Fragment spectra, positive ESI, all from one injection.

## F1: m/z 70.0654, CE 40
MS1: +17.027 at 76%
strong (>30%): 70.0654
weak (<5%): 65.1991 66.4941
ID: Composition C4H8N+; not identified further. Possibly formed in the source. It comes off at 19.5 min.

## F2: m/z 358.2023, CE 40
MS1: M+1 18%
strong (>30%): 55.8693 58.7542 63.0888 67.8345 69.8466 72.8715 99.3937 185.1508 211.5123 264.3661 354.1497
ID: Best ion formula, uncertain: C21H28NO4+. Some main peaks are unassigned, so the spectrum may be mixed. It comes off at 19.5 min.

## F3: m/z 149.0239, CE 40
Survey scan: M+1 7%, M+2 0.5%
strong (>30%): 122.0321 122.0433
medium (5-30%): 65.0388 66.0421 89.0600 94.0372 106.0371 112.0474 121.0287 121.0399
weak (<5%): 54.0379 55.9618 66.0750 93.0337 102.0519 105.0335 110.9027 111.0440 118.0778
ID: Best ion formula, uncertain: C8H5O3+. Some main peaks are unassigned, so the spectrum may be mixed. It comes off at 19.6 min.

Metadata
Mass spectrometer: Thermo Q Exactive HF-X Orbitrap
Preparation in this study: Serum extracted with 10 volumes ice-cold 80% methanol with 13C6-hippuric acid internal standard; HILIC (SeQuant ZIC-pHILIC) LC-MS on Q Exactive HF-X, full MS with polarity switching; pooled QC with data-dependent MS/MS.
Run type: pooled QC
Method: positive ion data-dependent MS/MS
This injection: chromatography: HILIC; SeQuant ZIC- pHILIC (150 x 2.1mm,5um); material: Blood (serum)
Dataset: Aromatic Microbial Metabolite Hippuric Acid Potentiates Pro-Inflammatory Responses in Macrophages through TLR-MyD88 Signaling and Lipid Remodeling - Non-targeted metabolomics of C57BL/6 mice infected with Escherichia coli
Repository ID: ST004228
